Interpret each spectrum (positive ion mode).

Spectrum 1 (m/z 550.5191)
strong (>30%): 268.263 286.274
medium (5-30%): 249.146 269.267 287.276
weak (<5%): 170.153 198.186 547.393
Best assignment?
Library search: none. Candidate ion formulas, none certain: C35H68NO3+, score 0.79. Top candidate: [M+H]+ of C35H67NO3. If C35H68NO3+: assigned ions: 286.274 C17H36NO2+, 268.263 C17H34NO+. Observed at 7.8 min.

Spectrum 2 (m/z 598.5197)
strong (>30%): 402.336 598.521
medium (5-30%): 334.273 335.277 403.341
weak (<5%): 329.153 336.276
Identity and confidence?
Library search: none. Candidate ion formulas, none certain: C39H68NO3+, score 0.40. Observed at 7.9 min.

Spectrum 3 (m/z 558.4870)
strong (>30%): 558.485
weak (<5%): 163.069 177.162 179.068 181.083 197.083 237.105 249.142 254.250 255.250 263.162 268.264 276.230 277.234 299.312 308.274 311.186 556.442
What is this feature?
The ion is C34H65NNaO3+. This ion alone may not settle the call. Observed at 8.0 min.

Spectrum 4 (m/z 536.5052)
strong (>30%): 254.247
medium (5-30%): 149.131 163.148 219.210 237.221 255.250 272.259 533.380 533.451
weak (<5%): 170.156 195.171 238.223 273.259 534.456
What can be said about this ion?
Likely formula C34H65NO3 ([M+H]+, ion C34H66NO3+). Confidence 0.81. Observed at 8.0 min.
Chance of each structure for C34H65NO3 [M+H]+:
CCCCCCCCC=CCCCCCCCC(=O)NCCCCCCCCCCCCCCCC(=O)O (in silico) 5%
CCCCCCCCC=CCCCCCCCC(=O)OC(CCCCCCCCCCCCC)CC(N)=O (in silico) 4%
none of these 91%
Fragment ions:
272.259: C16H34NO2+
254.247: C16H32NO+
237.221: C16H29O+
219.210: C16H27+
163.148: C12H19+
149.131: C11H17+

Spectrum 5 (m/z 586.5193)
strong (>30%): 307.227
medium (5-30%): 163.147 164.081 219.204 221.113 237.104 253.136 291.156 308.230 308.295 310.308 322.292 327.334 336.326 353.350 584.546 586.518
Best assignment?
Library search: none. Candidate ion formulas, none certain: C38H68NO3+, score 0.43. By mass alone: 163.147 C12H19+. Observed at 8.1 min.

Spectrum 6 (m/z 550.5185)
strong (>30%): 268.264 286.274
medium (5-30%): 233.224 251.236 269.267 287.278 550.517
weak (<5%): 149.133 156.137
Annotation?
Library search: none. Candidate ion formulas, none certain: C35H68NO3+, score 0.59. Top candidate: [M+H]+ of C35H67NO3. If C35H68NO3+: fragment formulas: 286.274 C17H36NO2+, 268.264 C17H34NO+, 251.236 C17H31O+, 149.133 C11H17+. Observed at 8.3 min.

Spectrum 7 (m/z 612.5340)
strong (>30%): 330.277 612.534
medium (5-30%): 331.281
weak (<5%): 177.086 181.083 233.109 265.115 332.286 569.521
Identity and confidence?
Ion formula probably C38H71NNaO3+. This ion alone may not settle the call. Confidence 0.78. Observed at 8.7 min.
Fragment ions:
612.534: precursor
181.083: C8H14NaO3+

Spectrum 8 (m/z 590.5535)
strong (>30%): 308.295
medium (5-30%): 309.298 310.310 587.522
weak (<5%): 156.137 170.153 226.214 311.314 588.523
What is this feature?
Ion formula probably C38H72NO3+. A better scan would help confirm this. Confidence 0.71. Observed at 8.7 min.
Fragment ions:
310.310: C20H40NO+
308.295: C20H38NO+

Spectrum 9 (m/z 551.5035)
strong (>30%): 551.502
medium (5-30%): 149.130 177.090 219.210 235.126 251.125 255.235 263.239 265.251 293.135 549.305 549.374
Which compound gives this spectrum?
Ion formula probably C35H67O4+. Observed at 8.8 min.

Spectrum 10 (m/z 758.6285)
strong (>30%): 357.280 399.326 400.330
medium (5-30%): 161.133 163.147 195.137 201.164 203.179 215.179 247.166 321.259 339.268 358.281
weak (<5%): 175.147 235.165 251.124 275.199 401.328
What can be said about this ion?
Likely formula C47H80O6 ([M+NH4]+, ion C47H84NO6+). Confidence 0.82. Observed at 8.8 min.
Fragment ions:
399.326: C27H43O2+
339.268: C24H35O+
215.179: C16H23+
203.179: C15H23+
201.164: C15H21+
195.137: C12H19O2+
175.147: C13H19+
163.147: C12H19+
161.133: C12H17+

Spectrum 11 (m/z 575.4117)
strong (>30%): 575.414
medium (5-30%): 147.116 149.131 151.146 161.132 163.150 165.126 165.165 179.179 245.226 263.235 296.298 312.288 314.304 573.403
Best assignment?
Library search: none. No formula scored well. By mass alone: 161.132 C12H17+, 147.116 C11H15+. Observed at 8.8 min.

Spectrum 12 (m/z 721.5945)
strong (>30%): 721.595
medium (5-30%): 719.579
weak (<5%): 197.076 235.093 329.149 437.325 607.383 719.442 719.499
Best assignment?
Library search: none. Candidate ion formulas, none certain: C39H81N2O9+, score 0.51. If C39H81N2O9+: fragments: 235.093 C8H15N2O6+, 197.076 C5H13N2O6+. Observed at 8.9 min.

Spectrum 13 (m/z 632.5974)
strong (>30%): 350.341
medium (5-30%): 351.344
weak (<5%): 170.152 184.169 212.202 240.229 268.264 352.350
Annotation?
Ion formula probably C41H78NO3+. Confidence 0.73. Observed at 8.9 min.
Fragment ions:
350.341: C23H44NO+
184.169: C11H22NO+

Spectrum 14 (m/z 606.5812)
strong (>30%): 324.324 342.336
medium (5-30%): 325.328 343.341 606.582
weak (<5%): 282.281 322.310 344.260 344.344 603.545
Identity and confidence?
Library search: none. Candidate ion formulas, none certain: C39H76NO3+, score 0.62. Top candidate: [M+H]+ of C39H75NO3. If C39H76NO3+: main product ions: 342.336 C21H44NO2+, 324.324 C21H42NO+, 322.310 C21H40NO+. Observed at 9.3 min.

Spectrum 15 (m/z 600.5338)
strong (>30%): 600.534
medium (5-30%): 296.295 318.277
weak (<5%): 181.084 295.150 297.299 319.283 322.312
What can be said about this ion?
Ion formula probably C37H71NNaO3+. This ion alone may not settle the call. Confidence 0.72. Observed at 9.4 min.
Fragment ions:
600.534: precursor
296.295: C19H38NO+

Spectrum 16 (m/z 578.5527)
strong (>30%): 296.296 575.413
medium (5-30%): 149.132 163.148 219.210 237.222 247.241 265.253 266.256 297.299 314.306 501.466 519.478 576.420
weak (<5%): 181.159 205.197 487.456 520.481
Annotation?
Ion formula probably C37H72NO3+. Observed at 9.4 min.

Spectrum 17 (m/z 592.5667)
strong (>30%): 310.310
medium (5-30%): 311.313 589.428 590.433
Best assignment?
Ion formula probably C38H74NO3+. Confidence 0.89. Observed at 9.5 min.
Chance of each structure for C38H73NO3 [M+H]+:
2-(octadecanoylamino)ethyl (Z)-octadec-9-enoate, CCCCCCCCC=CCCCCCCCC(=O)OCCNC(=O)CCCCCCCCCCCCCCCCC 17%
none of these 83%
Fragment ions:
310.310: C20H40NO+

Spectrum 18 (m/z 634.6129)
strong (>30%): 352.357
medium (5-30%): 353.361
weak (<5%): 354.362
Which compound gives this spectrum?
Ion formula probably C41H80NO3+. Confidence 0.55. Observed at 9.6 min.
Fragment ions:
352.357: C23H46NO+

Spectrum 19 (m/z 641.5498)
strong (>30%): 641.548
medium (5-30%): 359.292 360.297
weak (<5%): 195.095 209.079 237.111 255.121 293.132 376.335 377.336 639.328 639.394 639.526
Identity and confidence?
The ion is C40H74NaO4+. This ion alone may not settle the call. Observed at 10.0 min.

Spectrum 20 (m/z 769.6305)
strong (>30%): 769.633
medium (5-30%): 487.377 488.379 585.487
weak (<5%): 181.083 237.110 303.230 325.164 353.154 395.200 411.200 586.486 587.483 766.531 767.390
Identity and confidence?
Likely formula C47H86O6 ([M+Na]+, ion C47H86NaO6+). Confidence 0.77. Observed at 10.2 min.
Fragment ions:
769.633: precursor
585.487: C38H65O4+
325.164: C17H25O6+
303.230: C18H32NaO2+
237.110: C11H18NaO4+
181.083: C8H14NaO3+

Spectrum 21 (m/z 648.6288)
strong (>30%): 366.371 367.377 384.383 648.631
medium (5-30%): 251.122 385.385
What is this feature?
Ion formula probably C42H82NO3+. Observed at 10.7 min.

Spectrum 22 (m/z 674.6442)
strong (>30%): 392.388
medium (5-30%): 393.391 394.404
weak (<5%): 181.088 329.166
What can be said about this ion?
Ion formula probably C44H84NO3+. Confidence 0.68. Observed at 10.9 min.
Fragment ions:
394.404: C26H52NO+
392.388: C26H50NO+

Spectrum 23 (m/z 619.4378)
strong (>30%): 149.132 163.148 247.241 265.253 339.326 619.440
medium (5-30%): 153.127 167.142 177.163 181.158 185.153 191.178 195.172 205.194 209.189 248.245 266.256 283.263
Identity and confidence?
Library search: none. No formula scored well. By mass alone: 163.148 C12H19+, 153.127 C10H17O+, 149.132 C11H17+. Observed at 11.0 min.

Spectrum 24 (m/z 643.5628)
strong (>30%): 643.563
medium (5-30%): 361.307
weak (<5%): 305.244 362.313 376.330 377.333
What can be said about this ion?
Likely formula C40H76O4 ([M+Na]+, ion C40H76NaO4+). Likely class: Fatty Acyls. Confidence 0.90. Observed at 11.0 min.
Chance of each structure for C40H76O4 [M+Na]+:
12-[(Z)-docos-13-enoyl]oxyoctadecanoic acid, CCCCCCCCC=CCCCCCCCCCCCC(=O)OC(CCCCCC)CCCCCCCCCCC(=O)O 7%
16-[(Z)-octadec-9-enoyl]oxydocosanoic acid, CCCCCCCCC=CCCCCCCCC(=O)OC(CCCCCC)CCCCCCCCCCCCCCC(=O)O 5%
9-[(Z)-docos-13-enoyl]oxyoctadecanoic acid, CCCCCCCCC=CCCCCCCCCCCCC(=O)OC(CCCCCCCCC)CCCCCCCC(=O)O 4%
10-[(Z)-docos-13-enoyl]oxyoctadecanoic acid, CCCCCCCCC=CCCCCCCCCCCCC(=O)OC(CCCCCCCC)CCCCCCCCC(=O)O 3%
11-[(Z)-docos-13-enoyl]oxyoctadecanoic acid, CCCCCCCCC=CCCCCCCCCCCCC(=O)OC(CCCCCCC)CCCCCCCCCC(=O)O 3%
none of these 78%
Fragment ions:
643.563: precursor
361.307: C22H42NaO2+
305.244: C18H34NaO2+

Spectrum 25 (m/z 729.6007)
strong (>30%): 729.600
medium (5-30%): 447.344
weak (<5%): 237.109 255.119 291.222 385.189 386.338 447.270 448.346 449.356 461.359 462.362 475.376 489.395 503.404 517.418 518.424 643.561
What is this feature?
Ion formula probably C46H81O6+. A better scan would help confirm this. Observed at 11.0 min.

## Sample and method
Mass spectrometer: maXis
Preparation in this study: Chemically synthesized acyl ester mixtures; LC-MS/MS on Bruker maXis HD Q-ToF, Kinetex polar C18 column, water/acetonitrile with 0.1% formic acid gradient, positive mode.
Run details: material: synthetic acyl ester mixture with fatty acid C18:1; run type: standard; method: LC-MS/MS, maXis Q-ToF, positive mode
Project: Synthetic mixtures of acyl esters
